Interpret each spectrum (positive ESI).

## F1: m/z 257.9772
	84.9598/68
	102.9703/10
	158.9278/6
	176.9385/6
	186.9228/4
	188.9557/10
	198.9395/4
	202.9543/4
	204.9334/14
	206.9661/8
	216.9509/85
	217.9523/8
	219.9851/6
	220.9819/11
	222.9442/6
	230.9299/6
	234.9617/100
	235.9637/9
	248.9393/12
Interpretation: Likely inorganic or metal-containing ion. Confidence 0.80. Retention 19 s.

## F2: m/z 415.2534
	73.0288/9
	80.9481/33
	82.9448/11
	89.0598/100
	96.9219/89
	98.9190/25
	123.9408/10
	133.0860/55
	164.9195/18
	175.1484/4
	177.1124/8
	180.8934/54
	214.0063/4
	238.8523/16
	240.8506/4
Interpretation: [M+H]+ of C18H38O10, probably Nonaethylene glycol, OCCOCCOCCOCCOCCOCCOCCOCCOCCO. Some main peaks are unassigned, so the spectrum may be mixed. Retention 15 s.

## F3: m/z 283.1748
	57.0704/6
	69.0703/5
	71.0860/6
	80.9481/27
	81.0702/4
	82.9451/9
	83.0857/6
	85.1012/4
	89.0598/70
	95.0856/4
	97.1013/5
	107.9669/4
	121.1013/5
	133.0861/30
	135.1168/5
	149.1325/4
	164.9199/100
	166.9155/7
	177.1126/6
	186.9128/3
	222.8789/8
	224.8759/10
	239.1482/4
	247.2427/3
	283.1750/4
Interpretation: Fragments: 177.1126 C8H17O4+, 133.0861 C6H13O3+, 89.0598 C4H9O2+, 83.0857 C6H11+, 71.0860 C5H11+, 57.0704 C4H9+. Tentative composition C12H27O7+. Some main peaks are unassigned, so the spectrum may be mixed. Retention 15 s.

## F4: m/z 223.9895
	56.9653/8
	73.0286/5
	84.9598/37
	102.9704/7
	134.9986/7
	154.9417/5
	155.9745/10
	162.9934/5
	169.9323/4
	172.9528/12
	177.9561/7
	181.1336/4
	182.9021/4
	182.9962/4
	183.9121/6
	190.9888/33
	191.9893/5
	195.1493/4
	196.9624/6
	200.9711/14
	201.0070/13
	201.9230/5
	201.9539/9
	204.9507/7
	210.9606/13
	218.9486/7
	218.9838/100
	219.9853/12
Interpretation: Likely inorganic or metal-containing ion. Confidence 0.65. Retention 19 s.

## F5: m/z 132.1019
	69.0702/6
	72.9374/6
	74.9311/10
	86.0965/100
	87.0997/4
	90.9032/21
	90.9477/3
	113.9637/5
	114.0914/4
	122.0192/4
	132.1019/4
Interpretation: Fragments: 86.0965 C5H12N+, 69.0702 C5H9+. Tentatively Leucine, CC(C)CC(N)C(=O)O or a related isomer (C6H13NO2, [M+H]+). Confidence 0.54. Retention 14 s.
Possible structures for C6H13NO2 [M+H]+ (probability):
- Leucine, CC(C)CC(N)C(=O)O 0.54
- Isoleucine, CCC(C)C(N)C(=O)O 0.10
- other 0.36

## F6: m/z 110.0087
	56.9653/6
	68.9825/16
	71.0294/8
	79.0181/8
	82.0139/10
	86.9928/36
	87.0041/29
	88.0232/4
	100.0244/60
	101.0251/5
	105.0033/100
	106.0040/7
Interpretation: Likely magnesium adduct ion: MgC3H4NO2+. Confidence 0.88. Retention 17 s.

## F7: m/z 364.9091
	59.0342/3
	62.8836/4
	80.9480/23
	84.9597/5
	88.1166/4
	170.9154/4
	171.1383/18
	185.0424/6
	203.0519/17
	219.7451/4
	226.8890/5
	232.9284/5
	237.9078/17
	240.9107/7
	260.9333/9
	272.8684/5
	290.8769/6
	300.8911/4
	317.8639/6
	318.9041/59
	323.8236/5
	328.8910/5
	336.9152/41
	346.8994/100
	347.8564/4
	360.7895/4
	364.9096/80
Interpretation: Likely inorganic or metal-containing ion. Confidence 0.80. Retention 14 s.

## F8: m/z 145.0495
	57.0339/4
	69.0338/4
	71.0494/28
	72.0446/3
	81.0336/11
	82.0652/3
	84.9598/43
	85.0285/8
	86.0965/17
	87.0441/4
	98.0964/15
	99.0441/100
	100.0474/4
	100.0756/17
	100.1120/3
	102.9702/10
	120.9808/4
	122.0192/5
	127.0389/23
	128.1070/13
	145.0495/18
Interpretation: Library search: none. No formula scored well. Mass differences fit H2O to 127.0389, CH2O2 to 99.0441, CH2O2 + H2O to 81.0336, C2H2O3 to 71.0494. By mass alone: 127.0389 C6H7O3+, 99.0441 C5H7O2+, 85.0285 C4H5O2+, 81.0336 C5H5O+, 71.0494 C4H7O+. Retention 15 s.

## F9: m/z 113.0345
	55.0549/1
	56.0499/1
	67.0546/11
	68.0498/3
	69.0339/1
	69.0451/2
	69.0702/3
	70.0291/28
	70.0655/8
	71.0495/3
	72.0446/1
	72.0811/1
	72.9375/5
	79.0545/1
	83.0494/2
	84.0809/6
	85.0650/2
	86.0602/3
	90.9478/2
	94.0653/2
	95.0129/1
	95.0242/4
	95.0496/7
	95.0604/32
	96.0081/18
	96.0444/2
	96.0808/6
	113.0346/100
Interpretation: Fragment formulas: 96.0081 C4H2NO2+, 70.0291 C3H4NO+. Ion formula C4H5N2O2+; adduct and structure open. Retention 15 s.

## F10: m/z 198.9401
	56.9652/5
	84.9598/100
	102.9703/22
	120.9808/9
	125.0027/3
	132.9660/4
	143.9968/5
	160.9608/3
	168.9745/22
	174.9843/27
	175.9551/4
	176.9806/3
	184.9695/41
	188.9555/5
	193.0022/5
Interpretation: Likely inorganic or metal-containing ion. Confidence 0.80. Retention 19 s.

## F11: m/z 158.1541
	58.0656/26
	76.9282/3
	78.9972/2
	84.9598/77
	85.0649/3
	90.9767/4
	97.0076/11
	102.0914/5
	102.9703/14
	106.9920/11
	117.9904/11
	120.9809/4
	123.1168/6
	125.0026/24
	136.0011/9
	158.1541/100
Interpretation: Assigned ions: 123.1168 C9H15+, 102.0914 C5H12NO+, 58.0656 C3H8N+. Tentative composition C9H20NO+. Some main peaks are unassigned, so the spectrum may be mixed. Retention 17 s.

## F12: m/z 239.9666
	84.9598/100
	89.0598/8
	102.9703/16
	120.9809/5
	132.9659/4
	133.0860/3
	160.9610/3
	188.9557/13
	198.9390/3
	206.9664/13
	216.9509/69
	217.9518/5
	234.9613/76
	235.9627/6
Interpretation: Likely inorganic or metal-containing ion. Confidence 0.80. Retention 19 s.

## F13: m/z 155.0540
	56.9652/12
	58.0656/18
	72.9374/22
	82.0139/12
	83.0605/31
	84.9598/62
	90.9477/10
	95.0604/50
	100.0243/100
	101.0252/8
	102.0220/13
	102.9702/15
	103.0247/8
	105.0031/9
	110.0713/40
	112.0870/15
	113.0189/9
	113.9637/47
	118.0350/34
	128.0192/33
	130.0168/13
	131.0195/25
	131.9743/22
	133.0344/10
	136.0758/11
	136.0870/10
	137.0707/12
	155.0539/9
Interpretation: Likely inorganic or metal-containing ion. This scan alone may not settle the call. Confidence 0.78. Retention 18 s.

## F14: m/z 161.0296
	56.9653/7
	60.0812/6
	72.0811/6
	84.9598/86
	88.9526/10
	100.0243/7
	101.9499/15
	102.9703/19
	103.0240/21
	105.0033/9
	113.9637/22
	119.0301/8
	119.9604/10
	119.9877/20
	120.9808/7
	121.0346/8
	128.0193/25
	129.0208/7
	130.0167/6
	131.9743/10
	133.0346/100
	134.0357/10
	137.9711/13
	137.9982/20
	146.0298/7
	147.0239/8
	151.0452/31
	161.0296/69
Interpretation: Likely inorganic or metal-containing ion. This scan alone may not settle the call. Confidence 0.78. Retention 18 s.

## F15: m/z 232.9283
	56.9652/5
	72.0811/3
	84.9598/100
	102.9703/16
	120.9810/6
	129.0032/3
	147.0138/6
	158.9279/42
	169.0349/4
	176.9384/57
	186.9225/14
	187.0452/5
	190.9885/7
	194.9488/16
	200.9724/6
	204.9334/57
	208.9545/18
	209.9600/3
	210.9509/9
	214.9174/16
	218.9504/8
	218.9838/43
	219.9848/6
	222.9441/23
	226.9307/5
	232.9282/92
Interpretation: Likely inorganic or metal-containing ion. Confidence 0.80. Retention 19 s.

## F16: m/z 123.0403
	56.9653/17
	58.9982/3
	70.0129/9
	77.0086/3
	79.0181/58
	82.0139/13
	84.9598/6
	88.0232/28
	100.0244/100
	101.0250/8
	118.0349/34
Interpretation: Likely magnesium adduct ion: MgC4H7N2O+. This scan alone may not settle the call. Confidence 0.90. Retention 18 s.

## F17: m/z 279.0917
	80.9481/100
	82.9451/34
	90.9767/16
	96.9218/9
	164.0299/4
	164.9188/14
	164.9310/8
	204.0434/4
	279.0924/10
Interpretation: Tentative composition C18H16OP+. This spectrum alone may not be enough to confirm it. Some main peaks are unassigned, so the spectrum may be mixed. Retention 16 s.

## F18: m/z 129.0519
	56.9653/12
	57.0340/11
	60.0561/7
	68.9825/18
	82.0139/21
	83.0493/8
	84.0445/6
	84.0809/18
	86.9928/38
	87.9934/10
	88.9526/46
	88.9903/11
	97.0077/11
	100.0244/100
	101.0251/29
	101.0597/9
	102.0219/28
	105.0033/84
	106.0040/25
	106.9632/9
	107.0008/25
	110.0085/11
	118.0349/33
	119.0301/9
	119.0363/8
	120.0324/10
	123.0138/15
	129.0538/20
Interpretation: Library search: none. No formula scored well. By mass alone: 84.0445 C4H6NO+, 57.0340 C3H5O+. Retention 18 s.

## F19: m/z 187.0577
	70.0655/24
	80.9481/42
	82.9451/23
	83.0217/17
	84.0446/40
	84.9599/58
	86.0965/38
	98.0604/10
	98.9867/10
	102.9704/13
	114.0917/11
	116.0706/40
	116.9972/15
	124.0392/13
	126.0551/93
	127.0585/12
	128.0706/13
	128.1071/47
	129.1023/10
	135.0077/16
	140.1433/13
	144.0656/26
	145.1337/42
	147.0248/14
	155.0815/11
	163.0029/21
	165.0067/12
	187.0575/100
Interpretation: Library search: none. No formula scored well. By mass alone: 84.0446 C4H6NO+. Retention 17 s.

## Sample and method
Mass spectrometer: Q Exactive
Study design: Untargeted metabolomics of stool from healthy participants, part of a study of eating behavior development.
Run type: blank
Method: C18 RP-UHPLC, Q Exactive, positive mode
Title: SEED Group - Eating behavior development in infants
